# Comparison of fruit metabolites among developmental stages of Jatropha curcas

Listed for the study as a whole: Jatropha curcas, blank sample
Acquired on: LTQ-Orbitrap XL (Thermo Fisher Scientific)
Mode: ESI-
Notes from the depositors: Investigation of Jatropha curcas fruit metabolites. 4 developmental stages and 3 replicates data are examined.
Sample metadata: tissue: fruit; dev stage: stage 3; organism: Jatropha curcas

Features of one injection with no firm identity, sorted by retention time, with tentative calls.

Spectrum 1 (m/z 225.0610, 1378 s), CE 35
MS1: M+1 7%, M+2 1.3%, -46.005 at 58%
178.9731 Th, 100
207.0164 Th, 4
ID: Ion formula probably C7H13O8-. Another ion of the same compound would help confirm this. Some main peaks are unassigned, so the spectrum may be mixed.

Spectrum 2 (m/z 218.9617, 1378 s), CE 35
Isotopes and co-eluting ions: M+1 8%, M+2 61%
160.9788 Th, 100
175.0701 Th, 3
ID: Ion formula probably C8H5Cl2O3-. Some main peaks are unassigned, so the spectrum may be mixed.

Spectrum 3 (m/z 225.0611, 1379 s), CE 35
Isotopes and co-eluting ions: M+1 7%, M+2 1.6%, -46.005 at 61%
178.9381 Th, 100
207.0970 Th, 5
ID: Ion formula probably C7H13O8-. Another ion of the same compound would help confirm this. Some main peaks are unassigned, so the spectrum may be mixed.

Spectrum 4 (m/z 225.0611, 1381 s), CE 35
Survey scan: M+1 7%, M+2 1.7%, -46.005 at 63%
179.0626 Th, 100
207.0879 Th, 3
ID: Ion formula probably C7H13O8-. Another ion of the same compound would help confirm this. Some main peaks are unassigned, so the spectrum may be mixed.

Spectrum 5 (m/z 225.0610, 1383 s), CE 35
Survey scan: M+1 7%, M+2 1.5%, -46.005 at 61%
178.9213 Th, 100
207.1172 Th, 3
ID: Ion formula probably C7H13O8-. A better scan would help confirm this. Some main peaks are unassigned, so the spectrum may be mixed.

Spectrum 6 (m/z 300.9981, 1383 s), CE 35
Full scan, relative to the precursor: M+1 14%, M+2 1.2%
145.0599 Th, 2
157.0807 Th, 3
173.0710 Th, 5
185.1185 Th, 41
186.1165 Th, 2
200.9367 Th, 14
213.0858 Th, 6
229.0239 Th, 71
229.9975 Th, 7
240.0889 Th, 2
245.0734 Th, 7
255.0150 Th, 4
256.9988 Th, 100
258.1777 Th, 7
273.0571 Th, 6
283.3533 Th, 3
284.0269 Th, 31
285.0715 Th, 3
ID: Ion formula C14H5O8-; adduct and structure open. A better scan would help confirm this. Some main peaks are unassigned, so the spectrum may be mixed.

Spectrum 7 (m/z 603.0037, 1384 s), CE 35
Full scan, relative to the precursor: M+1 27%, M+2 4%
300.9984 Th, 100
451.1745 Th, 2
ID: Ion formula probably C28H11O16-. Another ion of the same compound would help confirm this.

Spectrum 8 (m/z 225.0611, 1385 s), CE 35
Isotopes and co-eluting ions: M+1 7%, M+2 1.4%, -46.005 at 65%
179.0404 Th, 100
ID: Ion formula probably C7H13O8-. A better scan would help confirm this. Some main peaks are unassigned, so the spectrum may be mixed.
